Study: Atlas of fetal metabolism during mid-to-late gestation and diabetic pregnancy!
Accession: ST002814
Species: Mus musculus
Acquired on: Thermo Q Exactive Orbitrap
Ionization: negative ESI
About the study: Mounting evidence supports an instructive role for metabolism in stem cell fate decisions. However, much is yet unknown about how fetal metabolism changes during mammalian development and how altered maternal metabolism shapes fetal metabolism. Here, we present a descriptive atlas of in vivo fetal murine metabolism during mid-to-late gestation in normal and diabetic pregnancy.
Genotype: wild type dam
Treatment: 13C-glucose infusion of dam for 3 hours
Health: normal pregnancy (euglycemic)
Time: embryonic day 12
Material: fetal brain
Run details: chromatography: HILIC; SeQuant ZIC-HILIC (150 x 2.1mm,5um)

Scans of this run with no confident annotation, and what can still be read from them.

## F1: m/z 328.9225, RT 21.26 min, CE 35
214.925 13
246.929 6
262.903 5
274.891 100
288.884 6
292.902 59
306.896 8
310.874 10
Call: Reads as inorganic or metal-containing ion.

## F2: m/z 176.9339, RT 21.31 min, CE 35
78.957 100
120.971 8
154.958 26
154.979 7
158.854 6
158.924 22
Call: Reads as inorganic or metal-containing ion.

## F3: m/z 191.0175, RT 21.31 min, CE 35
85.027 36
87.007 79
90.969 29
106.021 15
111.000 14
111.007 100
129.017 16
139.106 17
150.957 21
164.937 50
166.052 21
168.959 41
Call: Ion formula C6H7O7-; adduct and structure open. A better scan would help confirm this. Much of the strong signal is not assigned to this ion.

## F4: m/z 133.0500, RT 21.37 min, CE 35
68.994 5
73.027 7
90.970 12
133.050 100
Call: Tentative composition C5H9O4-. A better scan would help confirm this.

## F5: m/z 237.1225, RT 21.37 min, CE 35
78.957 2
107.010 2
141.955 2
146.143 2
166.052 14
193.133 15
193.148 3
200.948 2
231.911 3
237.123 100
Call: Tentative composition C12H17N2O3-. A better scan would help confirm this.

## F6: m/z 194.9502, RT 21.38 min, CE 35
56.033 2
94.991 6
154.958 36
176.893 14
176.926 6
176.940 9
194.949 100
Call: Reads as inorganic or metal-containing ion.

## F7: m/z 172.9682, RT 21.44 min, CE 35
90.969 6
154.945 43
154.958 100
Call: Reads as inorganic or metal-containing ion.

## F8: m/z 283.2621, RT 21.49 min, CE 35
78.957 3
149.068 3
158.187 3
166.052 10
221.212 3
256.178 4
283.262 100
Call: Tentative composition C18H35O2-.

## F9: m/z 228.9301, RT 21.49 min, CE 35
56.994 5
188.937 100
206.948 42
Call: Reads as inorganic or metal-containing ion.

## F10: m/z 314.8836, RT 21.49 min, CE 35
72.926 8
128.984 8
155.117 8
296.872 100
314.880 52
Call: Reads as inorganic or metal-containing ion.

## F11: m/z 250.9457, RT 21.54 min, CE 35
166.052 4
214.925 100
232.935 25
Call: Reads as inorganic or metal-containing ion.

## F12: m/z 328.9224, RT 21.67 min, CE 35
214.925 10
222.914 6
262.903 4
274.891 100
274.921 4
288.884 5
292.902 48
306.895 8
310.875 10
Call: Reads as inorganic or metal-containing ion.

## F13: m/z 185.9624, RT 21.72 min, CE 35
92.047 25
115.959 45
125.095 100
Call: Reads as inorganic or metal-containing ion. A better scan would help confirm this.

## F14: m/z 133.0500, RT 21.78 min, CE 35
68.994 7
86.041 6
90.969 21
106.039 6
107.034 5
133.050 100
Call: Ion formula C5H9O4-; adduct and structure open.

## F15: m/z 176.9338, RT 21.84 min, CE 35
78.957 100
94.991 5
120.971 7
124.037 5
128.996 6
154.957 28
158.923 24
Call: Reads as inorganic or metal-containing ion.
